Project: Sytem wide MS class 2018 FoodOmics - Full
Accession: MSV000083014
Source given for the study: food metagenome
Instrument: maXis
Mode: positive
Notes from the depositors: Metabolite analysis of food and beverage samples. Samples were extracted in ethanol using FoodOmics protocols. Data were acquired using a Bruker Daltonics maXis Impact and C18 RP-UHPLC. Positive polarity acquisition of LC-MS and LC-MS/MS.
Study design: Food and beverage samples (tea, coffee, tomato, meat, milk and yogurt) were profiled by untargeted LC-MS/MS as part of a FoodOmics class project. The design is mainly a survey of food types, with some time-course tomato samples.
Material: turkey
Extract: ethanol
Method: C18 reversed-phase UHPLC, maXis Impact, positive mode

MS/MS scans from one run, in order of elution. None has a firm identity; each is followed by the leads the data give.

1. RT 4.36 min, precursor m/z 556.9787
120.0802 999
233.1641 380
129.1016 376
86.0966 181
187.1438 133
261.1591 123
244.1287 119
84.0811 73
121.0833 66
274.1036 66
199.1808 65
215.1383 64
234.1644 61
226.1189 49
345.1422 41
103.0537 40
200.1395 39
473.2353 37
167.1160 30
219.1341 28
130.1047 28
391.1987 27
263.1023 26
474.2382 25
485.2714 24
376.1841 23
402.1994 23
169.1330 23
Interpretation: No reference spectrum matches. No formula scored well. Fragments with one fitting formula: 86.0966 C5H12N+, 84.0811 C5H10N+. Possible markers: 86.0966 (leucine or isoleucine immonium).

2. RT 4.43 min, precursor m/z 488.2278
185.1648 999 C10H21N2O+
213.1584 562 C11H21N2O2+
86.0965 560 C5H12N+
279.1703 373 C15H23N2O3+
166.0855 235 C9H12NO2+
129.1012 156
199.1793 130
72.0812 85 C4H10N+
120.0793 79 C8H10N+
227.1773 72 C17H23+
214.1616 69
226.1176 66 C10H16N3O3+
186.1674 64
280.1735 59
147.0770 41 C5H11N2O3+
130.0504 40
383.2785 37
84.0815 36
326.2416 34
260.1599 31
225.1692 30
244.1296 28
456.2834 28
159.0885 27
201.1248 26
228.1803 25
217.1322 24
357.2146 24
Interpretation: Tentatively NC(Cc1c[nH]c2ccccc12)C(=O)N1CCCC1C(=O)NC(Cc1c[nH]c2ccccc12)C(=O)O or a related isomer (C27H29N5O4, [M+H]+). A better scan would help confirm this. Estimated probability 0.69.
Structure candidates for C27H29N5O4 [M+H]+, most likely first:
NC(Cc1c[nH]c2ccccc12)C(=O)N1CCCC1C(=O)NC(Cc1c[nH]c2ccccc12)C(=O)O 69%
none of these 31%

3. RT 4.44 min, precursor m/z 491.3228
185.1644 999 C10H21N2O+
86.0962 445 C5H12N+
213.1593 407 C11H21N2O2+
279.1692 349 C15H23N2O3+
166.0854 235 C9H12NO2+
186.1665 137
199.1801 130 C11H23N2O+
214.1620 95
156.0481 90
120.0802 84 C8H10N+
227.1744 64 C12H23N2O2+
72.0807 58 C4H10N+
87.0986 40
245.1101 38
326.2481 35
448.1586 35
273.1067 33
222.0593 32
129.1040 26
280.1745 25
275.1232 24
178.0709 23
392.2501 23
159.0894 23
228.1745 23
Interpretation: Tentatively CC(C)CC(N)C(=O)NC(CC(C)C)C(=O)NC(C(=O)NC(Cc1ccccc1)C(=O)O)C(C)C or a related isomer (C26H42N4O5, [M+H]+). Class: Polypeptides. Estimated probability 0.52.
Structure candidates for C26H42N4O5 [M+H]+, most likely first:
CC(C)CC(N)C(=O)NC(C(=O)NC(CC(C)C)C(=O)NC(Cc1ccccc1)C(=O)O)C(C)C (in silico) 6%
CC(C)CC(N)C(=O)NC(CC(C)C)C(=O)NC(C(=O)NC(Cc1ccccc1)C(=O)O)C(C)C 5%
none of these 89%

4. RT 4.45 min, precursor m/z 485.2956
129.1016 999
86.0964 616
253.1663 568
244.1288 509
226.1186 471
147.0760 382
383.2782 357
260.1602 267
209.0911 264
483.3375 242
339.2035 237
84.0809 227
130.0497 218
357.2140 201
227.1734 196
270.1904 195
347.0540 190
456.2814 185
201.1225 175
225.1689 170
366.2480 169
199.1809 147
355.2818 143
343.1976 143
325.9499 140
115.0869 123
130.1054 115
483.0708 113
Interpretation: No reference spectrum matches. No formula scored well. Fragments with one fitting formula: 130.0497 C5H8NO3+, 115.0869 C5H11N2O+, 86.0964 C5H12N+, 84.0809 C5H10N+. Possible markers: 86.0964 (leucine or isoleucine immonium), 84.0809 (lysine or pipecolate immonium).

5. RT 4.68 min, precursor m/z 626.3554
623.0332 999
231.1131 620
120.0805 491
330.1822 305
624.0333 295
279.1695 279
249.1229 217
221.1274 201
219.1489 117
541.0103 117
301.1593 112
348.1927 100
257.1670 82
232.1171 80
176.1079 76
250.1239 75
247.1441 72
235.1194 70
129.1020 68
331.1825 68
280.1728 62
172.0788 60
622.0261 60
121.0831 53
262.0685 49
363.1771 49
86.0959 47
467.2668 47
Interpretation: Tentative composition C32H52NO11+. A better scan would help confirm this. Much of the strong signal is not assigned to this ion.

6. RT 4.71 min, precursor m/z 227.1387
157.0599 999 C6H9N2O3+ loss of C5H10
97.0285 856 C5H5O2+
114.0546 220 C5H8NO2+
129.0670 153
86.0602 54 C4H8NO+
158.0635 46
68.9989 36
Interpretation: Tentatively pentobarbital, CCCC(C)C1(CC)C(=O)NC(=O)NC1=O (C11H18N2O3, [M+H]+). Class: Azolidines. Estimated probability 0.58.
Structure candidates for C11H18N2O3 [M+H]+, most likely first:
pentobarbital, CCCC(C)C1(CC)C(=O)NC(=O)NC1=O 58%
5-ethyl-5-pentan-3-yl-1,3-diazinane-2,4,6-trione, CCC(CC)C1(CC)C(=O)NC(=O)NC1=O 6%
Amobarbital, CCC1(CCC(C)C)C(=O)N=C(O)NC1=O 6%
5-ethyl-1-pentan-2-yl-1,3-diazinane-2,4,6-trione, CCCC(C)N1C(=O)NC(=O)C(CC)C1=O 5%
none of these 25%

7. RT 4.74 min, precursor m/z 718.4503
327.2026 999
299.2078 786 C14H27N4O3+
440.2869 527
228.1336 509 C10H18N3O3+
412.2914 277
199.1803 216 C11H23N2O+
227.1741 198 C12H23N2O2+
214.1177 179 C9H16N3O3+
718.4542 163 precursor
328.2047 158
300.2108 144
553.3700 127
441.2892 122
86.0967 110 C5H12N+
279.1701 104 C15H23N2O3+
186.1221 104
341.2197 99
171.1129 85 C8H15N2O2+
395.2691 83 C25H35N2O2+
129.1019 83
525.3767 81
270.1789 56
392.2549 55
554.3745 50
413.2965 47
229.1373 43
282.1791 36
367.2725 31
Interpretation: C36H60N7O8+; most likely C36H59N7O8 as [M+H]+. No structure assigned. Estimated probability 0.89.

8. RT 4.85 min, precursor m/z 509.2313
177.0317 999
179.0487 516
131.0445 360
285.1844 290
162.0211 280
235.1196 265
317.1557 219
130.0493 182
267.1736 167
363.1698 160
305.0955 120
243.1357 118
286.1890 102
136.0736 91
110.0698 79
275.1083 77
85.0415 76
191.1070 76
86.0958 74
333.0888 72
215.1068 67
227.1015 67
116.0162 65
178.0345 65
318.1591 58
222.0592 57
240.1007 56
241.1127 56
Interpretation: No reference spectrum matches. No formula scored well. Losses from the precursor: C6H10O4 to 363.1698. Fragments with one fitting formula: 130.0493 C5H8NO3+, 86.0958 C5H12N+.

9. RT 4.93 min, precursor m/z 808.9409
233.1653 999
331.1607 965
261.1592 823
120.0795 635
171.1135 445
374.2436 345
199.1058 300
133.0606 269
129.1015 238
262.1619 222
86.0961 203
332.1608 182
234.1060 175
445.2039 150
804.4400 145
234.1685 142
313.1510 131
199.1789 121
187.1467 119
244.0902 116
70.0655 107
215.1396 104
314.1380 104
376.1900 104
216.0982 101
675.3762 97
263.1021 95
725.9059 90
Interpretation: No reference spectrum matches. No formula scored well. Fragments with one fitting formula: 86.0961 C5H12N+, 70.0655 C4H8N+. Possible markers: 86.0961 (leucine or isoleucine immonium).

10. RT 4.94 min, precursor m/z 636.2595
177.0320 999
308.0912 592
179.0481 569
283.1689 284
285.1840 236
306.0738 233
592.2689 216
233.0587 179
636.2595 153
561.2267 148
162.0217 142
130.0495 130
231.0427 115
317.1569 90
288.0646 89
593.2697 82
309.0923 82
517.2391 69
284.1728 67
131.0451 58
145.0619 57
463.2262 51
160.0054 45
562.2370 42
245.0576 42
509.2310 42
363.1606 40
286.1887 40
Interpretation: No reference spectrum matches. No formula scored well. Losses from the precursor: CO2 to 592.2689, C2H5NO2 to 561.2267. Fragments with one fitting formula: 130.0495 C5H8NO3+.

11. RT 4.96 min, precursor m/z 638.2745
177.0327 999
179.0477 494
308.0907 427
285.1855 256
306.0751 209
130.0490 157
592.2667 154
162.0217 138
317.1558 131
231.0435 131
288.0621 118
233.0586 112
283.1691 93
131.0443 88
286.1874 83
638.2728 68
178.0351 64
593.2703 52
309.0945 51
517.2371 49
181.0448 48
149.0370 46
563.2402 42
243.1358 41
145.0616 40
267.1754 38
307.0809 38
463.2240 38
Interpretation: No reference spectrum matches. Ranked ion formulas (unconfirmed): C26H44N3O15+ 0.13. Losses from the precursor: CH2O2 to 592.2667.

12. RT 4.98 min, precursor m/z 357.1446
137.0228 999 C7H5O3+
121.0642 532 C8H9O+
357.1450 244 precursor
164.1069 133 C10H14NO+
221.1280 110 C12H17N2O2+
192.0648 105 C10H10NO3+
138.0257 62
122.0677 52
164.0703 39
138.0893 32
103.0539 29
193.0666 28
Interpretation: C19H21N2O5+; most likely C19H20N2O5 as [M+H]+. No structure assigned. Estimated probability 0.72.
Structure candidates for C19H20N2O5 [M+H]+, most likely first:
CC1OC(c2cccc(O)c2O)=NC1C(=O)NCCc1ccc(O)cc1 (in silico) 14%
none of these 86%

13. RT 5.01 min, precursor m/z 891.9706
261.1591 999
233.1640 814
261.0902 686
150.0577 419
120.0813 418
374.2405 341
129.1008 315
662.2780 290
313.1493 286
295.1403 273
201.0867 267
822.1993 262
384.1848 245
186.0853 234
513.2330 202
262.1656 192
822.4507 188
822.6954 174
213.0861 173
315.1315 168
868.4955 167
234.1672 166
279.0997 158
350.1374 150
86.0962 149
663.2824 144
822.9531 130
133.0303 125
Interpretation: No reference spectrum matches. No formula scored well. Fragments with one fitting formula: 120.0813 C8H10N+, 86.0962 C5H12N+. Possible markers: 120.0813 (phenylalanine immonium).

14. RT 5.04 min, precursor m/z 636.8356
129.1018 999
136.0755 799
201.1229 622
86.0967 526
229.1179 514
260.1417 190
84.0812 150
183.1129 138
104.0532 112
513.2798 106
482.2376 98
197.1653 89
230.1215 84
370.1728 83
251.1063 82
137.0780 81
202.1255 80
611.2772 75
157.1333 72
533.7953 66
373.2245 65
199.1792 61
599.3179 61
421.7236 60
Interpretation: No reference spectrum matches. No formula scored well. Fragments with one fitting formula: 86.0967 C5H12N+, 84.0812 C5H10N+. Possible markers: 86.0967 (leucine or isoleucine immonium), 84.0812 (lysine or pipecolate immonium).

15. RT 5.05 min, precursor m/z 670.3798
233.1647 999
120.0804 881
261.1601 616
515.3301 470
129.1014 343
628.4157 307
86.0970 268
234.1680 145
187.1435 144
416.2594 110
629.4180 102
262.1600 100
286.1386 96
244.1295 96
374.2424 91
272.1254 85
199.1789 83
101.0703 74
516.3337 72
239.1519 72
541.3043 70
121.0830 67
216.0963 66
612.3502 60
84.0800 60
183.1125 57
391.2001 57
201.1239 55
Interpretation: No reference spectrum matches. No formula scored well. Fragments with one fitting formula: 120.0804 C8H10N+, 101.0703 C4H9N2O+, 86.0970 C5H12N+, 84.0800 C5H10N+. Possible markers: 120.0804 (phenylalanine immonium), 86.0970 (leucine or isoleucine immonium).
